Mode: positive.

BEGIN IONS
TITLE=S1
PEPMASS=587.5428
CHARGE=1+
57.0344 2 C3H5O+
73.0291 5 C3H5O2+
121.0653 4 C8H9O+
141.0925 5
163.0038 2
172.0842 6
190.0186 2
555.3367 1
587.5474 100 C36H72N2NaO2+ precursor
END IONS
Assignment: Tentatively N-[2-(hexadecanoylamino)ethyl]octadecanamide, CCCCCCCCCCCCCCCCCC(=O)NCCNC(=O)CCCCCCCCCCCCCCC or a related isomer (C36H72N2O2, [M+Na]+). Another ion of the same compound would help confirm this. Observed at 286 s.

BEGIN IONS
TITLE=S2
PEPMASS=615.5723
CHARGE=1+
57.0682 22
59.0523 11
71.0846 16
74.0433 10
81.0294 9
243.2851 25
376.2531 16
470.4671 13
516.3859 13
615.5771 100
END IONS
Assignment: Small ions: 71.0846 C5H11+. Formula: undetermined. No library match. Observed at 302 s.

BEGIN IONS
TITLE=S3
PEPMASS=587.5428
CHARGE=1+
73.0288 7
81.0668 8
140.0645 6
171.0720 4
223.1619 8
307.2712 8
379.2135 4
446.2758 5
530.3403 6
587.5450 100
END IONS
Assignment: Ion formula C36H72N2NaO2+; adduct and structure open. Another ion of the same compound would help confirm this. Observed at 302 s.

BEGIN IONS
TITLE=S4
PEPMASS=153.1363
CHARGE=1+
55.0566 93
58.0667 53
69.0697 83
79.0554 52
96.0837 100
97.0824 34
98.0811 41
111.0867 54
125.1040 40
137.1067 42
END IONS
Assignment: Formula: undetermined. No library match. Observed at 292 s.

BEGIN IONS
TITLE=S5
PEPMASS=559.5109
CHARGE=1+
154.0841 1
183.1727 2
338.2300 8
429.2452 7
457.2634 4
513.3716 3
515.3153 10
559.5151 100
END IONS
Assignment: Best ion formula, uncertain: C34H68N2NaO2+. Another ion of the same compound would help confirm this. Observed at 307 s.

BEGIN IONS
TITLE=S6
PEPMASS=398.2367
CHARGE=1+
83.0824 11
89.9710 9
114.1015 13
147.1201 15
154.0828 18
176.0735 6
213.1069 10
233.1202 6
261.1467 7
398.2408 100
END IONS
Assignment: Small ions: 114.1015 C5H12N3+. Formula: undetermined. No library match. Observed at 292 s.

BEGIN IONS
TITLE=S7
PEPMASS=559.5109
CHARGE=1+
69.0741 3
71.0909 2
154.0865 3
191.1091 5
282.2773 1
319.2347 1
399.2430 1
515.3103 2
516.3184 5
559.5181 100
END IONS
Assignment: Best ion formula, uncertain: C34H68N2NaO2+. Another ion of the same compound would help confirm this. Observed at 309 s.

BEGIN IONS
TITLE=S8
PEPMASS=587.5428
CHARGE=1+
59.0488 6 C3H7O+
84.0787 6
87.0436 12 C4H7O2+
111.1156 4 C8H15+
160.1206 4
163.1241 5 C10H15N2+
236.2464 3
341.2499 4
565.3879 3
587.5476 100 C36H72N2NaO2+ precursor
END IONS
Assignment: Best ion formula, uncertain: C36H72N2NaO2+. Another ion of the same compound would help confirm this. Observed at 296 s.

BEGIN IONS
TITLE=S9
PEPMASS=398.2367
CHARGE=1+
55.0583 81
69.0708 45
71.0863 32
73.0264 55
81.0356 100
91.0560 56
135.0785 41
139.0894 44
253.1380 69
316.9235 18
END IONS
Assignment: Small ions: 71.0863 C5H11+, 69.0708 C5H9+. Formula: undetermined. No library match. Observed at 293 s.

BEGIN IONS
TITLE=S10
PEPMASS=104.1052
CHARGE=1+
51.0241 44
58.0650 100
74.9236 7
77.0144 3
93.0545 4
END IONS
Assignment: Small ions: 58.0650 C3H8N+. Formula: undetermined. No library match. Observed at 297 s.

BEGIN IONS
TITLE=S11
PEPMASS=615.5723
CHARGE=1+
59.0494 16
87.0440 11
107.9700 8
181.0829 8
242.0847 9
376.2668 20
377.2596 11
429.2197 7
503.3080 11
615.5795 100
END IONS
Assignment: Small ions: 87.0440 C4H7O2+, 59.0494 C3H7O+. Formula: undetermined. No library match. Observed at 299 s.

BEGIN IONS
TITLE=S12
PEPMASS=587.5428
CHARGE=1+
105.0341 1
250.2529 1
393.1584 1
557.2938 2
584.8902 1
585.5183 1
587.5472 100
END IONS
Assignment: Ion formula C36H72N2NaO2+; adduct and structure open. Another ion of the same compound would help confirm this. Observed at 287 s.

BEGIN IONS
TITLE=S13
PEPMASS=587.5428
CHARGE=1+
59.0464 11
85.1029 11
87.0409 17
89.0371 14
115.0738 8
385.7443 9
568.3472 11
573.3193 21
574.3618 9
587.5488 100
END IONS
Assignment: Ion formula C36H72N2NaO2+; adduct and structure open. Another ion of the same compound would help confirm this. Observed at 299 s.

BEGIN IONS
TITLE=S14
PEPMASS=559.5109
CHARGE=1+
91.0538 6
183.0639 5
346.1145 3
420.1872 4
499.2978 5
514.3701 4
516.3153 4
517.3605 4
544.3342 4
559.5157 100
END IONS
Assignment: Best ion formula, uncertain: C34H68N2NaO2+. Another ion of the same compound would help confirm this. Observed at 305 s.

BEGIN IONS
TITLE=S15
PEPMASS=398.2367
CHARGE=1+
67.0541 18 C5H7+
73.0290 7 C3H5O2+
135.1144 15
142.0397 8
146.0991 14
148.1197 5
237.1085 8
284.2657 9
383.2087 9
398.2409 100 C21H33N3NaO3+ precursor
END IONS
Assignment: Best ion formula, uncertain: C21H33N3NaO3+. Another ion of the same compound would help confirm this. Observed at 290 s.

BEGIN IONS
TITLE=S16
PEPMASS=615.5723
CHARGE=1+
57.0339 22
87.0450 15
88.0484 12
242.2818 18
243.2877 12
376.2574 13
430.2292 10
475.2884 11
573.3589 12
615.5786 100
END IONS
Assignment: Small ions: 87.0450 C4H7O2+, 57.0339 C3H5O+. Formula: undetermined. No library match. Observed at 301 s.

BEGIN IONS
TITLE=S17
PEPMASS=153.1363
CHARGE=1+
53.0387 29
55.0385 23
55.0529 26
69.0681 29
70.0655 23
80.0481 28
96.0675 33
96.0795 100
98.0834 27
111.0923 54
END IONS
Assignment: Small ions: 55.0529 C4H7+. Formula: undetermined. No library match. Observed at 310 s.

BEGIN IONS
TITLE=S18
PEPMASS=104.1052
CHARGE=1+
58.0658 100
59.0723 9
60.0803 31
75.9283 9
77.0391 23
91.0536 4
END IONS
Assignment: Small ions: 60.0803 C3H10N+, 58.0658 C3H8N+. Formula: undetermined. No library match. Observed at 298 s.

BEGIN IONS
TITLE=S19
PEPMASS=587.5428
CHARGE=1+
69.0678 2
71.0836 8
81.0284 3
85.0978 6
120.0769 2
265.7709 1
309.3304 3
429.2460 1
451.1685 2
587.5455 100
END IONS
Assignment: Ion formula C36H72N2NaO2+; adduct and structure open. Another ion of the same compound would help confirm this. Observed at 294 s.

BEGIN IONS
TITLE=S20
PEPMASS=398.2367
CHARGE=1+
67.0394 4
69.0698 17 C5H9+
91.0591 10
109.0982 11
184.8923 4
201.1208 6 C7H18N2NaO3+ (C14H15N lost)
254.1254 3 C13H17N3NaO+ (C8H16O2 lost)
330.1248 5
334.1312 4
398.2393 100 C21H33N3NaO3+ precursor
END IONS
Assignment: Best ion formula, uncertain: C21H33N3NaO3+. Another ion of the same compound would help confirm this. Observed at 289 s.

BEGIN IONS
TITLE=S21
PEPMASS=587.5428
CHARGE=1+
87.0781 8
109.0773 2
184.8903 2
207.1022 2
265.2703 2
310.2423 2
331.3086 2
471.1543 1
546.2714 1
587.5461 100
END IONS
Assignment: Ion formula C36H72N2NaO2+; adduct and structure open. Another ion of the same compound would help confirm this. Observed at 290 s.

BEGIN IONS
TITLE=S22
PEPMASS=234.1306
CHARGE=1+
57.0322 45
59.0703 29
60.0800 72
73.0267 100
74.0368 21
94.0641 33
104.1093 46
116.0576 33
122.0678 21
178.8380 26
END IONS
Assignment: Ion formula C10H20NO5+; adduct and structure open. This scan alone may not settle the call. Much of the strong signal is not assigned to this ion. Observed at 303 s.

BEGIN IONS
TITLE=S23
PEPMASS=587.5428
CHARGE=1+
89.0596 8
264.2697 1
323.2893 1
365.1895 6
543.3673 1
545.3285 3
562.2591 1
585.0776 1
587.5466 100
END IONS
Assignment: Best ion formula, uncertain: C36H72N2NaO2+. Another ion of the same compound would help confirm this. Observed at 292 s.

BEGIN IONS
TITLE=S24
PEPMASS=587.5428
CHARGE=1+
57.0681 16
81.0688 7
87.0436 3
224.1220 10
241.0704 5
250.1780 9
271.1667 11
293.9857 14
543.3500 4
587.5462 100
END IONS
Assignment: Ion formula C36H72N2NaO2+; adduct and structure open. Another ion of the same compound would help confirm this. Observed at 305 s.

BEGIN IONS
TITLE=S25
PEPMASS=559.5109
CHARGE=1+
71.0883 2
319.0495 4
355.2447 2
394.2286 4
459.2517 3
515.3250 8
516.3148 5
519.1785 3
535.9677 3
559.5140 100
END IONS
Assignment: Best ion formula, uncertain: C34H68N2NaO2+. Another ion of the same compound would help confirm this. Observed at 310 s.

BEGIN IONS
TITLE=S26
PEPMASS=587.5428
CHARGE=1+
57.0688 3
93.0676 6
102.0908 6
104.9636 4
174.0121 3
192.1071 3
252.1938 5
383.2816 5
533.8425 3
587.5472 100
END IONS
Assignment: Ion formula C36H72N2NaO2+; adduct and structure open. Another ion of the same compound would help confirm this. Observed at 285 s.

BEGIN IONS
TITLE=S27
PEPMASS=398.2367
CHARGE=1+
60.0560 17
97.0864 7
105.0679 9
135.0817 6 C9H11O+
137.0488 4
159.1156 8
161.1064 8 C10H13N2+
185.1093 6
265.0553 6
398.2415 100 C21H33N3NaO3+ precursor
END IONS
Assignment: Best ion formula, uncertain: C21H33N3NaO3+. Another ion of the same compound would help confirm this. Observed at 291 s.

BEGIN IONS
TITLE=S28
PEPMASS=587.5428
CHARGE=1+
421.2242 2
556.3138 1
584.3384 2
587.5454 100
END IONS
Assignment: Ion formula C36H72N2NaO2+; adduct and structure open. Another ion of the same compound would help confirm this. Observed at 289 s.

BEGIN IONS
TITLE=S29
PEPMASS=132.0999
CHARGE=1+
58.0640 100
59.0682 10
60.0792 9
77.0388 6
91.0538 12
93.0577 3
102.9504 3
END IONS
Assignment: Small ions: 60.0792 C3H10N+, 58.0640 C3H8N+. Formula: undetermined. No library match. Observed at 297 s.

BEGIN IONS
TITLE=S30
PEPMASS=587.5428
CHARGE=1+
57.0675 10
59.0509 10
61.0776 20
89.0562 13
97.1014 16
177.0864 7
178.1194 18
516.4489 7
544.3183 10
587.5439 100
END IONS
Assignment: Best ion formula, uncertain: C36H72N2NaO2+. Another ion of the same compound would help confirm this. Observed at 304 s.

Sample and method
Organism listed for the study: Marine sponges, algae and tunicates
Study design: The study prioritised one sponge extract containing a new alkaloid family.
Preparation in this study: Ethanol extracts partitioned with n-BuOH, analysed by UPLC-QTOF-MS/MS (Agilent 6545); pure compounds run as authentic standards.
Extract: n-BuOH partition of EtOH extract
Material: marine sponge n-BuOH extract
Method: UPLC-QTOF MS/MS, Agilent 6545
Title: Marine Specimens Lab
